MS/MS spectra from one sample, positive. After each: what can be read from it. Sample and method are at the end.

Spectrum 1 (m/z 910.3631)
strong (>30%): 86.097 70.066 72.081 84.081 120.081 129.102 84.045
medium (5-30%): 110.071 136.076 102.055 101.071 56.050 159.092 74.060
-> By mass alone: 159.092 C10H11N2+, 136.076 C8H10NO+, 129.102 C6H13N2O+, 120.081 C8H10N+, 110.071 C5H8N3+, 102.055 C4H8NO2+, 101.071 C4H9N2O+, 86.097 C5H12N+, 84.081 C5H10N+, 84.045 C4H6NO+, 74.060 C3H8NO+, 72.081 C4H10N+, 70.066 C4H8N+, 56.050 C3H6N+. Possible markers: 136.076 (tyrosine immonium), 120.081 (phenylalanine immonium), 110.071 (histidine immonium). Eluted at 283 s.

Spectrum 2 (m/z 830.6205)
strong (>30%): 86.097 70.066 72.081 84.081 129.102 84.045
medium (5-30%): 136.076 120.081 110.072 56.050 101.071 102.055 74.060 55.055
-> By mass alone: 136.076 C8H10NO+, 129.102 C6H13N2O+, 120.081 C8H10N+, 110.072 C5H8N3+, 102.055 C4H8NO2+, 101.071 C4H9N2O+, 86.097 C5H12N+, 84.081 C5H10N+, 84.045 C4H6NO+, 74.060 C3H8NO+, 72.081 C4H10N+, 70.066 C4H8N+, 56.050 C3H6N+, 55.055 C4H7+. Possible markers: 136.076 (tyrosine immonium), 120.081 (phenylalanine immonium), 110.072 (histidine immonium). Eluted at 285 s.

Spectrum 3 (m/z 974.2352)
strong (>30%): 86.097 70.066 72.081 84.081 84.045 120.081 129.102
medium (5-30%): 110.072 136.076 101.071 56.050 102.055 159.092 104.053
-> By mass alone: 159.092 C10H11N2+, 136.076 C8H10NO+, 129.102 C6H13N2O+, 120.081 C8H10N+, 110.072 C5H8N3+, 102.055 C4H8NO2+, 101.071 C4H9N2O+, 86.097 C5H12N+, 84.081 C5H10N+, 84.045 C4H6NO+, 72.081 C4H10N+, 70.066 C4H8N+, 56.050 C3H6N+. Possible markers: 136.076 (tyrosine immonium), 120.081 (phenylalanine immonium), 110.072 (histidine immonium). Eluted at 285 s.

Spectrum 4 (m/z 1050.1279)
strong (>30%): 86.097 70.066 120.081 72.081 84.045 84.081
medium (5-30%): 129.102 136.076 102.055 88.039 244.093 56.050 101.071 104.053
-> By mass alone: 136.076 C8H10NO+, 129.102 C6H13N2O+, 120.081 C8H10N+, 102.055 C4H8NO2+, 101.071 C4H9N2O+, 88.039 C3H6NO2+, 86.097 C5H12N+, 84.081 C5H10N+, 84.045 C4H6NO+, 72.081 C4H10N+, 70.066 C4H8N+, 56.050 C3H6N+. Possible markers: 136.076 (tyrosine immonium), 120.081 (phenylalanine immonium), 86.097 (leucine or isoleucine immonium). Eluted at 285 s.

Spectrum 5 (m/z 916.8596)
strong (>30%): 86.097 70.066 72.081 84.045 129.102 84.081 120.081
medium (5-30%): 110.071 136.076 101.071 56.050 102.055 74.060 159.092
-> By mass alone: 159.092 C10H11N2+, 136.076 C8H10NO+, 129.102 C6H13N2O+, 120.081 C8H10N+, 110.071 C5H8N3+, 102.055 C4H8NO2+, 101.071 C4H9N2O+, 86.097 C5H12N+, 84.081 C5H10N+, 84.045 C4H6NO+, 74.060 C3H8NO+, 72.081 C4H10N+, 70.066 C4H8N+, 56.050 C3H6N+. Possible markers: 136.076 (tyrosine immonium), 120.081 (phenylalanine immonium), 110.071 (histidine immonium). Eluted at 288 s.

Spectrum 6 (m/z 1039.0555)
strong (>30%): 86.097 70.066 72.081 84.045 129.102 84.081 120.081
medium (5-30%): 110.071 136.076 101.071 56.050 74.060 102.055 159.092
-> By mass alone: 159.092 C10H11N2+, 136.076 C8H10NO+, 129.102 C6H13N2O+, 120.081 C8H10N+, 110.071 C5H8N3+, 102.055 C4H8NO2+, 101.071 C4H9N2O+, 86.097 C5H12N+, 84.081 C5H10N+, 84.045 C4H6NO+, 74.060 C3H8NO+, 72.081 C4H10N+, 70.066 C4H8N+, 56.050 C3H6N+. Possible markers: 136.076 (tyrosine immonium), 120.081 (phenylalanine immonium), 110.071 (histidine immonium). Eluted at 290 s.

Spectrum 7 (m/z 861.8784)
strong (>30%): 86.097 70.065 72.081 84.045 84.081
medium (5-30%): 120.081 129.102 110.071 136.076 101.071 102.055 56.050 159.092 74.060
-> By mass alone: 159.092 C10H11N2+, 136.076 C8H10NO+, 129.102 C6H13N2O+, 120.081 C8H10N+, 110.071 C5H8N3+, 102.055 C4H8NO2+, 101.071 C4H9N2O+, 86.097 C5H12N+, 84.081 C5H10N+, 84.045 C4H6NO+, 74.060 C3H8NO+, 72.081 C4H10N+, 70.065 C4H8N+, 56.050 C3H6N+. Possible markers: 136.076 (tyrosine immonium), 120.081 (phenylalanine immonium), 110.071 (histidine immonium). Eluted at 292 s.

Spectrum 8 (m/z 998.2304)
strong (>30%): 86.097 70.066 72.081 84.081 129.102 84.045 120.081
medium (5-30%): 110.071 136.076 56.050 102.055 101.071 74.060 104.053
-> By mass alone: 136.076 C8H10NO+, 129.102 C6H13N2O+, 120.081 C8H10N+, 110.071 C5H8N3+, 102.055 C4H8NO2+, 101.071 C4H9N2O+, 86.097 C5H12N+, 84.081 C5H10N+, 84.045 C4H6NO+, 74.060 C3H8NO+, 72.081 C4H10N+, 70.066 C4H8N+, 56.050 C3H6N+. Possible markers: 136.076 (tyrosine immonium), 120.081 (phenylalanine immonium), 110.071 (histidine immonium). Eluted at 294 s.

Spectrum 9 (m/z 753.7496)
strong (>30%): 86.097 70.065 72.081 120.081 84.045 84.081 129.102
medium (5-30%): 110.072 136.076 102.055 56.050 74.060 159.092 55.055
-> By mass alone: 159.092 C10H11N2+, 136.076 C8H10NO+, 129.102 C6H13N2O+, 120.081 C8H10N+, 110.072 C5H8N3+, 102.055 C4H8NO2+, 86.097 C5H12N+, 84.081 C5H10N+, 84.045 C4H6NO+, 74.060 C3H8NO+, 72.081 C4H10N+, 70.065 C4H8N+, 56.050 C3H6N+, 55.055 C4H7+. Possible markers: 136.076 (tyrosine immonium), 120.081 (phenylalanine immonium), 110.072 (histidine immonium). Eluted at 294 s.

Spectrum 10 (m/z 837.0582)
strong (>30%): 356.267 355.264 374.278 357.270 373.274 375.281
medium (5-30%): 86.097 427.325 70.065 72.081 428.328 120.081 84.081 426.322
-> By mass alone: 120.081 C8H10N+, 86.097 C5H12N+, 84.081 C5H10N+, 72.081 C4H10N+, 70.065 C4H8N+. Eluted at 298 s.

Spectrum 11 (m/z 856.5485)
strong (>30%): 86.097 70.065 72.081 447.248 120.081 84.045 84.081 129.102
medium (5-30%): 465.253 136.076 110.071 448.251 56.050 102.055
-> By mass alone: 136.076 C8H10NO+, 129.102 C6H13N2O+, 120.081 C8H10N+, 110.071 C5H8N3+, 102.055 C4H8NO2+, 86.097 C5H12N+, 84.081 C5H10N+, 84.045 C4H6NO+, 72.081 C4H10N+, 70.065 C4H8N+, 56.050 C3H6N+. Possible markers: 136.076 (tyrosine immonium), 120.081 (phenylalanine immonium), 110.071 (histidine immonium). Eluted at 300 s.

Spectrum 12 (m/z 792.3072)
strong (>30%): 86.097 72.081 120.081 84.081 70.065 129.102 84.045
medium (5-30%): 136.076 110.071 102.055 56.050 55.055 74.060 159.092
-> By mass alone: 159.092 C10H11N2+, 136.076 C8H10NO+, 129.102 C6H13N2O+, 120.081 C8H10N+, 110.071 C5H8N3+, 102.055 C4H8NO2+, 86.097 C5H12N+, 84.081 C5H10N+, 84.045 C4H6NO+, 74.060 C3H8NO+, 72.081 C4H10N+, 70.065 C4H8N+, 56.050 C3H6N+, 55.055 C4H7+. Possible markers: 136.076 (tyrosine immonium), 120.081 (phenylalanine immonium), 110.071 (histidine immonium). Eluted at 301 s.

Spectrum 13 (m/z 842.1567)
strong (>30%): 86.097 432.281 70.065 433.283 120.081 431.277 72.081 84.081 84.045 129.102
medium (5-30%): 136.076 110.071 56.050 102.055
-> By mass alone: 136.076 C8H10NO+, 129.102 C6H13N2O+, 120.081 C8H10N+, 110.071 C5H8N3+, 102.055 C4H8NO2+, 86.097 C5H12N+, 84.081 C5H10N+, 84.045 C4H6NO+, 72.081 C4H10N+, 70.065 C4H8N+, 56.050 C3H6N+. Possible markers: 136.076 (tyrosine immonium), 120.081 (phenylalanine immonium), 110.071 (histidine immonium). Eluted at 306 s.

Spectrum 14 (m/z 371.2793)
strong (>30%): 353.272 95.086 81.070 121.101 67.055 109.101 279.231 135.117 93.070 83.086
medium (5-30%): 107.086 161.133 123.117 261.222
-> Ion formula C21H39O5+; adduct and structure open. Eluted at 315 s.
Peak assignments: 279.231 C18H31O2+ loss of C3H8O3; 261.222 C18H29O+; 161.133 C12H17+; 135.117 C10H15+; 123.117 C9H15+; 121.101 C9H13+; 109.101 C8H13+; 107.086 C8H11+; 95.086 C7H11+; 93.070 C7H9+; 83.086 C6H11+; 81.070 C6H9+; 67.055 C5H7+

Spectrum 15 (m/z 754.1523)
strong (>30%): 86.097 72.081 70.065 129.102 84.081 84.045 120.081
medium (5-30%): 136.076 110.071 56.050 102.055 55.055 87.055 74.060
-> By mass alone: 136.076 C8H10NO+, 129.102 C6H13N2O+, 120.081 C8H10N+, 110.071 C5H8N3+, 102.055 C4H8NO2+, 87.055 C3H7N2O+, 86.097 C5H12N+, 84.081 C5H10N+, 84.045 C4H6NO+, 74.060 C3H8NO+, 72.081 C4H10N+, 70.065 C4H8N+, 56.050 C3H6N+, 55.055 C4H7+. Possible markers: 136.076 (tyrosine immonium), 120.081 (phenylalanine immonium), 110.071 (histidine immonium). Eluted at 316 s.

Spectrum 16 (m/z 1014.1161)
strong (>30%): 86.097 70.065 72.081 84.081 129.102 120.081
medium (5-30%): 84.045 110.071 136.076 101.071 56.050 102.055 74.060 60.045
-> By mass alone: 136.076 C8H10NO+, 129.102 C6H13N2O+, 120.081 C8H10N+, 110.071 C5H8N3+, 102.055 C4H8NO2+, 101.071 C4H9N2O+, 86.097 C5H12N+, 84.081 C5H10N+, 84.045 C4H6NO+, 74.060 C3H8NO+, 72.081 C4H10N+, 70.065 C4H8N+, 60.045 C2H6NO+, 56.050 C3H6N+. Possible markers: 136.076 (tyrosine immonium), 120.081 (phenylalanine immonium), 110.071 (histidine immonium). Eluted at 323 s.

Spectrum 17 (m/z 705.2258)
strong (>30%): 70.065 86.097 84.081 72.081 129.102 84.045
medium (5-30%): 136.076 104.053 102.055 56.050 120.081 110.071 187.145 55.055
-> By mass alone: 136.076 C8H10NO+, 129.102 C6H13N2O+, 120.081 C8H10N+, 110.071 C5H8N3+, 102.055 C4H8NO2+, 86.097 C5H12N+, 84.081 C5H10N+, 84.045 C4H6NO+, 72.081 C4H10N+, 70.065 C4H8N+, 56.050 C3H6N+, 55.055 C4H7+. Possible markers: 136.076 (tyrosine immonium), 120.081 (phenylalanine immonium), 110.071 (histidine immonium). Eluted at 329 s.

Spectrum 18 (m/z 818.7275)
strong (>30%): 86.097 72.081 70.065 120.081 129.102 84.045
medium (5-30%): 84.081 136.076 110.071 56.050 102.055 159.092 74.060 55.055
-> By mass alone: 159.092 C10H11N2+, 136.076 C8H10NO+, 129.102 C6H13N2O+, 120.081 C8H10N+, 110.071 C5H8N3+, 102.055 C4H8NO2+, 86.097 C5H12N+, 84.081 C5H10N+, 84.045 C4H6NO+, 74.060 C3H8NO+, 72.081 C4H10N+, 70.065 C4H8N+, 56.050 C3H6N+, 55.055 C4H7+. Possible markers: 136.076 (tyrosine immonium), 120.081 (phenylalanine immonium), 110.071 (histidine immonium). Eluted at 337 s.

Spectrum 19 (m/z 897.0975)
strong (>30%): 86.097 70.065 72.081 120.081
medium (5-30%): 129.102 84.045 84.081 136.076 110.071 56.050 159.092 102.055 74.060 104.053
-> By mass alone: 159.092 C10H11N2+, 136.076 C8H10NO+, 129.102 C6H13N2O+, 120.081 C8H10N+, 110.071 C5H8N3+, 102.055 C4H8NO2+, 86.097 C5H12N+, 84.081 C5H10N+, 84.045 C4H6NO+, 74.060 C3H8NO+, 72.081 C4H10N+, 70.065 C4H8N+, 56.050 C3H6N+. Possible markers: 136.076 (tyrosine immonium), 120.081 (phenylalanine immonium), 110.071 (histidine immonium). Eluted at 341 s.

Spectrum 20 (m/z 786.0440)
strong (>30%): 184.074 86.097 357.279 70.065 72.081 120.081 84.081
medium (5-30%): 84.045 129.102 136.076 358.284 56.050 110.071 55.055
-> By mass alone: 136.076 C8H10NO+, 129.102 C6H13N2O+, 120.081 C8H10N+, 110.071 C5H8N3+, 86.097 C5H12N+, 84.081 C5H10N+, 84.045 C4H6NO+, 72.081 C4H10N+, 70.065 C4H8N+, 56.050 C3H6N+, 55.055 C4H7+. Possible markers: 136.076 (tyrosine immonium), 120.081 (phenylalanine immonium), 84.081 (lysine or pipecolate immonium). Eluted at 341 s.

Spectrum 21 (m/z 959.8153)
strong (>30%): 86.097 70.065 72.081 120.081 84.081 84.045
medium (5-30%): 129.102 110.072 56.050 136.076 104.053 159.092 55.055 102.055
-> By mass alone: 159.092 C10H11N2+, 136.076 C8H10NO+, 129.102 C6H13N2O+, 120.081 C8H10N+, 110.072 C5H8N3+, 102.055 C4H8NO2+, 86.097 C5H12N+, 84.081 C5H10N+, 84.045 C4H6NO+, 72.081 C4H10N+, 70.065 C4H8N+, 56.050 C3H6N+, 55.055 C4H7+. Possible markers: 136.076 (tyrosine immonium), 120.081 (phenylalanine immonium), 110.072 (histidine immonium). Eluted at 343 s.

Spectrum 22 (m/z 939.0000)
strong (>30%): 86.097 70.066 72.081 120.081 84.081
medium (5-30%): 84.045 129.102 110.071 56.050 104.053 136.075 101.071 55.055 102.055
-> By mass alone: 120.081 C8H10N+, 110.071 C5H8N3+, 102.055 C4H8NO2+, 101.071 C4H9N2O+, 86.097 C5H12N+, 84.081 C5H10N+, 84.045 C4H6NO+, 72.081 C4H10N+, 70.066 C4H8N+, 56.050 C3H6N+, 55.055 C4H7+. Possible markers: 120.081 (phenylalanine immonium), 110.071 (histidine immonium), 86.097 (leucine or isoleucine immonium). Eluted at 344 s.

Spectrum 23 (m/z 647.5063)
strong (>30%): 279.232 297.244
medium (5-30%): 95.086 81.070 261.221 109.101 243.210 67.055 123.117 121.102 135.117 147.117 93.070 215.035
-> Formula candidates: C36H71O9+ (score 0.30, explains 90%). By mass alone: 147.117 C11H15+, 135.117 C10H15+, 123.117 C9H15+, 121.102 C9H13+, 109.101 C8H13+, 95.086 C7H11+, 93.070 C7H9+, 81.070 C6H9+, 67.055 C5H7+. Eluted at 349 s.

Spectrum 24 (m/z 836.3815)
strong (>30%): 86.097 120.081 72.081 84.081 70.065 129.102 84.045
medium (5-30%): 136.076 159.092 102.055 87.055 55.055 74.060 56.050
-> By mass alone: 159.092 C10H11N2+, 129.102 C6H13N2O+, 120.081 C8H10N+, 102.055 C4H8NO2+, 87.055 C3H7N2O+, 86.097 C5H12N+, 84.081 C5H10N+, 84.045 C4H6NO+, 74.060 C3H8NO+, 72.081 C4H10N+, 70.065 C4H8N+, 56.050 C3H6N+, 55.055 C4H7+. Possible markers: 159.092 (tryptophan immonium), 120.081 (phenylalanine immonium), 86.097 (leucine or isoleucine immonium). Eluted at 357 s.

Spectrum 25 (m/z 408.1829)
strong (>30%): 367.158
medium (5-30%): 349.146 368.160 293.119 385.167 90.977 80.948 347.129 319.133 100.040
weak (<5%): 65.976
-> By mass alone: 100.040 C4H6NO2+. Eluted at 373 s.

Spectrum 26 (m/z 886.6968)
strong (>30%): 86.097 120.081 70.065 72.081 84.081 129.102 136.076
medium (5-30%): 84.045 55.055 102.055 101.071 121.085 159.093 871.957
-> By mass alone: 136.076 C8H10NO+, 129.102 C6H13N2O+, 120.081 C8H10N+, 102.055 C4H8NO2+, 101.071 C4H9N2O+, 86.097 C5H12N+, 84.081 C5H10N+, 84.045 C4H6NO+, 72.081 C4H10N+, 70.065 C4H8N+, 55.055 C4H7+. Possible markers: 136.076 (tyrosine immonium), 120.081 (phenylalanine immonium), 86.097 (leucine or isoleucine immonium). Eluted at 380 s.

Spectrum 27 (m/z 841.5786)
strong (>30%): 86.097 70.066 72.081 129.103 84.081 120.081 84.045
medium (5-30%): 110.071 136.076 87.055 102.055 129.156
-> By mass alone: 136.076 C8H10NO+, 129.103 C6H13N2O+, 120.081 C8H10N+, 110.071 C5H8N3+, 102.055 C4H8NO2+, 87.055 C3H7N2O+, 86.097 C5H12N+, 84.081 C5H10N+, 84.045 C4H6NO+, 72.081 C4H10N+, 70.066 C4H8N+. Possible markers: 120.081 (phenylalanine immonium), 86.097 (leucine or isoleucine immonium), 84.081 (lysine or pipecolate immonium). Eluted at 387 s.

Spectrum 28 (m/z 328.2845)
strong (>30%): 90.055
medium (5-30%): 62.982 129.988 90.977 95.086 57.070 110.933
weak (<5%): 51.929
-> [M+H]+ of C19H37NO3; a weak lead is Ala-C16:0, CCCCCCCCCCCCCCCC(=O)NC(C)C(=O)O or something close to it. Class: Carboxylic acids and derivatives. Eluted at 450 s.
Peak assignments: 95.086 C7H11+; 90.055 C3H8NO2+; 57.070 C4H9+
Structure candidates for C19H37NO3 [M+H]+, most likely first: Ala-C16:0, CCCCCCCCCCCCCCCC(=O)NC(C)C(=O)O (54%); 2-[hexadecanoyl(methyl)amino]acetic acid, CCCCCCCCCCCCCCCC(=O)N(C)CC(=O)O (11%); not listed (35%)
